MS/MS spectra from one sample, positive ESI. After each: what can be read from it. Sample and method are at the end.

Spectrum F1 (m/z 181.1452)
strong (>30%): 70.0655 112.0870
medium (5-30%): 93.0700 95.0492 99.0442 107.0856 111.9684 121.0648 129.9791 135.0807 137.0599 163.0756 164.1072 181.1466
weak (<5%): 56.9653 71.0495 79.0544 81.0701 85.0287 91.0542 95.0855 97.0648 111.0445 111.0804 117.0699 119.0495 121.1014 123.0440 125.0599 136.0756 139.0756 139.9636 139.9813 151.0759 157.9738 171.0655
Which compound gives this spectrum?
Tentative composition C9H17N4+. The call may need more than this one scan. Retention time: 0.6 min.
Peak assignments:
- 70.0655 C4H8N+ (loss of C5H9N3)
- 93.0700 C7H9+ (loss of C2H8N4)
- 112.0870 C5H10N3+ (loss of C4H7N)
- 181.1466 precursor

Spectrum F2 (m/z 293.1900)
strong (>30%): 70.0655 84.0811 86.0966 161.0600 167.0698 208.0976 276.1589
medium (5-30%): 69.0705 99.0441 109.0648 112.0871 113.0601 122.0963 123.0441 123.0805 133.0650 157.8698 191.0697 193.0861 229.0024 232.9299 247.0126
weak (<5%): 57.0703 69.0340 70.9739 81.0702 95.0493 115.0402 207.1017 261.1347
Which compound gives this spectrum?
By mass alone: 86.0966 C5H12N+, 84.0811 C5H10N+, 70.0655 C4H8N+, 69.0705 C5H9+. Commonly read as 86.0966 (leucine or isoleucine immonium), 84.0811 (lysine or pipecolate immonium), 70.0655 (proline immonium), though other structures fit. Retention time: 0.7 min.

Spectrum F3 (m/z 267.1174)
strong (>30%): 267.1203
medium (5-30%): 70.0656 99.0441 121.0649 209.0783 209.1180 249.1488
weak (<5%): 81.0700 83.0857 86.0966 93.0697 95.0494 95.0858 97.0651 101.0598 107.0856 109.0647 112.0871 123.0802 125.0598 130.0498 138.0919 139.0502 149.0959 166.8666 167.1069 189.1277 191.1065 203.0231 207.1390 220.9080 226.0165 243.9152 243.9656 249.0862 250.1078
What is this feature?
By mass alone: 139.0502 C6H7N2O2+, 138.0919 C8H12NO+, 130.0498 C5H8NO3+, 121.0649 C8H9O+, 107.0856 C8H11+, 101.0598 C5H9O2+, 99.0441 C5H7O2+, 97.0651 C6H9O+, 95.0858 C7H11+, 95.0494 C6H7O+, 93.0697 C7H9+, 86.0966 C5H12N+, 83.0857 C6H11+, 81.0700 C6H9+, 70.0656 C4H8N+. Commonly read as 70.0656 (proline immonium), though other structures fit. Retention time: 0.7 min.

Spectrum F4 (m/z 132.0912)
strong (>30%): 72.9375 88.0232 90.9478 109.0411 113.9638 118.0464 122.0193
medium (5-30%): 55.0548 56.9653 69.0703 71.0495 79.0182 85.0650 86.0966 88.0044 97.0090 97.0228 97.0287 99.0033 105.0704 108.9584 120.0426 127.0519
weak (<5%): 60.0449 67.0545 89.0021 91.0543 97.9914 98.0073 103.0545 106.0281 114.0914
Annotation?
By mass alone: 86.0966 C5H12N+, 85.0650 C5H9O+, 71.0495 C4H7O+, 69.0703 C5H9+, 55.0548 C4H7+. Commonly read as 86.0966 (leucine or isoleucine immonium), though other structures fit. Retention time: 0.8 min.

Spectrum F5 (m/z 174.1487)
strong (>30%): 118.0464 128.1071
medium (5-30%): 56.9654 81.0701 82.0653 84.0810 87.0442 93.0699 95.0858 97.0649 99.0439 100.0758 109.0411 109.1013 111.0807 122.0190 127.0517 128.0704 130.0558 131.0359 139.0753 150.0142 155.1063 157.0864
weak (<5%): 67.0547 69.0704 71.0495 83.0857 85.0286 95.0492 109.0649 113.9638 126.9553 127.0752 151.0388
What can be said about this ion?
Ion C9H20NO2+, likely [M+H]+ of C9H19NO2; structure open. Some main peaks are unassigned, so the spectrum may be mixed. Retention time: 0.9 min.

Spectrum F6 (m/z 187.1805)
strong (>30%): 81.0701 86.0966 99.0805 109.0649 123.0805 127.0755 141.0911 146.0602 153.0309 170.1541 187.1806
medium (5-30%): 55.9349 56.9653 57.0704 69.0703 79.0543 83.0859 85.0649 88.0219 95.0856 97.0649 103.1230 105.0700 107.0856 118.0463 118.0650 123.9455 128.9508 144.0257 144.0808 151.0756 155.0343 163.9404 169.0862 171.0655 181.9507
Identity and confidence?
Ion C10H23N2O+, likely [M+H]+ of C10H22N2O; structure open. Some main peaks are unassigned, so the spectrum may be mixed. Retention time: 0.9 min.

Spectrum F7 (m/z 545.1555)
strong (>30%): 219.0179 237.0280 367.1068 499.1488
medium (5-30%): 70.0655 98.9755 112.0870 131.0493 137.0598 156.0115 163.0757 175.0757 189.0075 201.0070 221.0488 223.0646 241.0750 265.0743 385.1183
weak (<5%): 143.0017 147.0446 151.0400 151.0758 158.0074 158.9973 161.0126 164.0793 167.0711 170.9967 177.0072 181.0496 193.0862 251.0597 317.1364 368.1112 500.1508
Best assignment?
Mass differences fit CH2O2 to 499.1488. By mass alone: 70.0655 C4H8N+. Commonly read as 70.0655 (proline immonium), though other structures fit. Retention time: 2.2 min.

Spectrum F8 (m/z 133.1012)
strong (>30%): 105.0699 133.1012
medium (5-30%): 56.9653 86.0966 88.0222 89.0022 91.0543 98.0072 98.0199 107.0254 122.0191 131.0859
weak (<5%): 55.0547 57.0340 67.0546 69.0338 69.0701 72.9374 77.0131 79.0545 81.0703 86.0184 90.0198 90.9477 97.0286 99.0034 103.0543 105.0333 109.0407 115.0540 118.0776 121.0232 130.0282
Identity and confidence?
Mass differences fit C2H4 to 105.0699, C3H6 to 91.0543. By mass alone: 131.0859 C10H11+, 105.0699 C8H9+, 91.0543 C7H7+. Commonly read as 91.0543 (benzyl or tropylium), though other structures fit. Retention time: 2.2 min.

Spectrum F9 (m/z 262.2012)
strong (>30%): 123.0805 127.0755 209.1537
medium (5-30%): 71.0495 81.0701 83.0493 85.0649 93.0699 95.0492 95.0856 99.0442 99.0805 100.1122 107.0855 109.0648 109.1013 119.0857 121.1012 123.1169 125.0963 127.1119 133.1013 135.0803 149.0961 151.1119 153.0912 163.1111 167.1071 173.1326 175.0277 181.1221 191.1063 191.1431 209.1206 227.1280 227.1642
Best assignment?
Ion C13H28NO4+, likely [M+NH4]+ of C13H24O4; structure open. Retention time: 2.2 min.
Peak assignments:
- 71.0495 C4H7O+ (loss of C9H21NO3)
- 81.0701 C6H9+ (loss of C7H19NO4)
- 83.0493 C5H7O+ (loss of C8H21NO3)
- 85.0649 C5H9O+ (loss of C8H19NO3)
- 93.0699 C7H9+ (loss of C6H19NO4)
- 95.0492 C6H7O+ (loss of C7H21NO3)
- 95.0856 C7H11+ (loss of C6H17NO4)
- 99.0442 C5H7O2+ (loss of C8H21NO2)
- 99.0805 C6H11O+ (loss of C7H17NO3)
- 107.0855 C8H11+ (loss of C5H17NO4)
- 109.0648 C7H9O+ (loss of C6H19NO3)
- 109.1013 C8H13+ (loss of C5H15NO4)
- 119.0857 C9H11+ (loss of C4H17NO4)
- 123.1169 C9H15+ (loss of C4H13NO4)
- 127.0755 C7H11O2+ (loss of C6H17NO2)
- 127.1119 C8H15O+ (loss of C5H13NO3)
- 135.0803 C9H11O+ (loss of C4H17NO3)
- 149.0961 C10H13O+ (loss of C3H15NO3)
- 151.1119 C10H15O+ (loss of C3H13NO3)
- 163.1111 C11H15O+ (loss of C2H13NO3)
- 167.1071 C10H15O2+ (loss of C3H13NO2)
- 173.1326 C13H17+ (loss of H11NO4)
- 181.1221 C11H17O2+ (loss of C2H11NO2)
- 191.1431 C13H19O+ (loss of H9NO3)
- 209.1537 C13H21O2+ (loss of 2 H2O + NH3)
- 227.1642 C13H23O3+ (loss of H2O + NH3)

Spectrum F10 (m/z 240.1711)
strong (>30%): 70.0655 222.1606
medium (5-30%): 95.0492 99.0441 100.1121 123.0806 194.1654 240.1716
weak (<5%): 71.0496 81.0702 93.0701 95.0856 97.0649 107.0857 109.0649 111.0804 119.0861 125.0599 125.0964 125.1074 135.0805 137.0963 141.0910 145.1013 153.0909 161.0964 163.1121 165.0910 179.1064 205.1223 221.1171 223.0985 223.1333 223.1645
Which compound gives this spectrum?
Ion C12H22N3O2+, likely [M+H]+ of C12H21N3O2; structure open. Retention time: 2.3 min.
Peak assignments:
- 70.0655 C4H8N+ (loss of C8H14N2O2)
- 95.0492 C6H7O+ (loss of C6H15N3O)
- 99.0441 C5H7O2+ (loss of C7H15N3)
- 100.1121 C6H14N+ (loss of C6H8N2O2)
- 111.0804 C7H11O+ (loss of C5H11N3O)
- 194.1654 C11H20N3+ (loss of CH2O2)
- 222.1606 C12H20N3O+ (loss of H2O)
- 240.1716 precursor

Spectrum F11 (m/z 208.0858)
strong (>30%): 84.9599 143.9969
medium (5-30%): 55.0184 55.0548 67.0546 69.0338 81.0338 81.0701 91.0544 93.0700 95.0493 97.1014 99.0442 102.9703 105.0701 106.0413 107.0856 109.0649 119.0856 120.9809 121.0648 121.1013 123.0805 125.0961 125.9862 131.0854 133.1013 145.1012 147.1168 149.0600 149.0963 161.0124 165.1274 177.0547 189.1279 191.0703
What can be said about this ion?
By mass alone: 145.1012 C11H13+, 131.0854 C10H11+, 105.0701 C8H9+, 99.0442 C5H7O2+, 91.0544 C7H7+, 69.0338 C4H5O+, 67.0546 C5H7+, 55.0548 C4H7+, 55.0184 C3H3O+. Retention time: 2.8 min.

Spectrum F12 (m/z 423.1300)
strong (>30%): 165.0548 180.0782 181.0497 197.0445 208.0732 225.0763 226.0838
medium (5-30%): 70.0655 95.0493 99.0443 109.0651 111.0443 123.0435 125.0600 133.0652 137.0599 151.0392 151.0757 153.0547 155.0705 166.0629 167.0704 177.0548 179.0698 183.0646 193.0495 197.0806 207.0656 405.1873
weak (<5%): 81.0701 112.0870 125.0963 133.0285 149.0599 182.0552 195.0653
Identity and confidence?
By mass alone: 155.0705 C8H11O3+, 153.0547 C8H9O3+, 125.0600 C7H9O2+, 111.0443 C6H7O2+, 109.0651 C7H9O+, 99.0443 C5H7O2+, 95.0493 C6H7O+, 70.0655 C4H8N+. Candidate ion formulas, none certain: C21H19N4O6+ (score 0.18, explains 100%). Retention time: 2.8 min.

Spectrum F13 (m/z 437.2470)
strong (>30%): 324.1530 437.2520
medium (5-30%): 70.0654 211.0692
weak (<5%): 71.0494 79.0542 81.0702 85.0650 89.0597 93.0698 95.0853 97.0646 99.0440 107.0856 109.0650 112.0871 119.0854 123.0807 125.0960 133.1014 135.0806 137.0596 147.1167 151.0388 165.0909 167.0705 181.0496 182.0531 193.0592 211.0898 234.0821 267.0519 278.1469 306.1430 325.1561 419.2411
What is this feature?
By mass alone: 107.0856 C8H11+, 89.0597 C4H9O2+, 81.0702 C6H9+, 70.0654 C4H8N+. Commonly read as 70.0654 (proline immonium), though other structures fit. Retention time: 2.8 min.

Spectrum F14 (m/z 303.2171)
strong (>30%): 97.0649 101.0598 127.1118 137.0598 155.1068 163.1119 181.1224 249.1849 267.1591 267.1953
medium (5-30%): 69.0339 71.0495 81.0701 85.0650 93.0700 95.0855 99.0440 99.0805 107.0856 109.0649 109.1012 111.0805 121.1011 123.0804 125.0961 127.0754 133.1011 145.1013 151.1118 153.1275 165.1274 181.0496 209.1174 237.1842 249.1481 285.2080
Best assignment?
Mass differences fit H2O to 285.2080, 2 H2O to 267.1953, 3 H2O to 249.1849. By mass alone: 109.1012 C8H13+, 101.0598 C5H9O2+, 97.0649 C6H9O+, 95.0855 C7H11+, 93.0700 C7H9+, 85.0650 C5H9O+, 81.0701 C6H9+, 71.0495 C4H7O+, 69.0339 C4H5O+. Retention time: 2.8 min.

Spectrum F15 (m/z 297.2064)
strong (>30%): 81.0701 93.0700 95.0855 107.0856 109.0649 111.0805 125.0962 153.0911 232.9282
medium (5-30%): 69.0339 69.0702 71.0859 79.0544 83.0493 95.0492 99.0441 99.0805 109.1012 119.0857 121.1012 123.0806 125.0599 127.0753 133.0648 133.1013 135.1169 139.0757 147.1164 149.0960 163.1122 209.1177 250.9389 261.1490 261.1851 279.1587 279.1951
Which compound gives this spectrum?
Tentative composition C17H29O4+. Retention time: 3.7 min.
Peak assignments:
- 69.0339 C4H5O+
- 69.0702 C5H9+
- 71.0859 C5H11+
- 79.0544 C6H7+
- 81.0701 C6H9+
- 83.0493 C5H7O+
- 93.0700 C7H9+
- 95.0492 C6H7O+
- 95.0855 C7H11+
- 99.0441 C5H7O2+ (loss of C12H22O2)
- 99.0805 C6H11O+ (loss of C11H18O3)
- 107.0856 C8H11+ (loss of C9H18O4)
- 109.0649 C7H9O+ (loss of C10H20O3)
- 109.1012 C8H13+ (loss of C9H16O4)
- 111.0805 C7H11O+ (loss of C10H18O3)
- 119.0857 C9H11+ (loss of C8H18O4)
- 125.0599 C7H9O2+ (loss of C10H20O2)
- 127.0753 C7H11O2+ (loss of C10H18O2)
- 133.0648 C9H9O+ (loss of C8H20O3)
- 135.1169 C10H15+ (loss of C7H14O4)
- 139.0757 C8H11O2+ (loss of C9H18O2)
- 147.1164 C11H15+ (loss of C6H14O4)
- 149.0960 C10H13O+ (loss of C7H16O3)
- 153.0911 C9H13O2+ (loss of C8H16O2)
- 163.1122 C11H15O+ (loss of C6H14O3)
- 209.1177 C12H17O3+ (loss of C5H12O)
- 261.1851 C17H25O2+ (loss of 2 H2O)
- 279.1951 C17H27O3+ (loss of H2O)

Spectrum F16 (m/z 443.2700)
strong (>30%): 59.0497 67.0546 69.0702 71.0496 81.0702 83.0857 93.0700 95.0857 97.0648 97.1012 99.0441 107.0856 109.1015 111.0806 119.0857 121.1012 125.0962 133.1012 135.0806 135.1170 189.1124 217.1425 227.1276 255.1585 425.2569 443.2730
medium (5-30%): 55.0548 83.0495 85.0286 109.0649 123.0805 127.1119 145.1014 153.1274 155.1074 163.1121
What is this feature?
By mass alone: 163.1121 C11H15O+, 155.1074 C9H15O2+, 145.1014 C11H13+, 135.1170 C10H15+, 127.1119 C8H15O+, 119.0857 C9H11+, 111.0806 C7H11O+, 109.1015 C8H13+, 109.0649 C7H9O+, 107.0856 C8H11+, 97.1012 C7H13+, 95.0857 C7H11+, 93.0700 C7H9+, 85.0286 C4H5O2+, 83.0857 C6H11+, 83.0495 C5H7O+, 81.0702 C6H9+, 71.0496 C4H7O+, 69.0702 C5H9+, 67.0546 C5H7+, 59.0497 C3H7O+, 55.0548 C4H7+. Retention time: 4.5 min.

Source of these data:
Source: Homo sapiens
Instrument: Q Exactive
Method: C18 positive ESI, Q Exactive
Material: anal region
Extract: ethanol-water (9:1)
Clinical group: healthy
Dataset: Amerindians UrbanizationGradient
MassIVE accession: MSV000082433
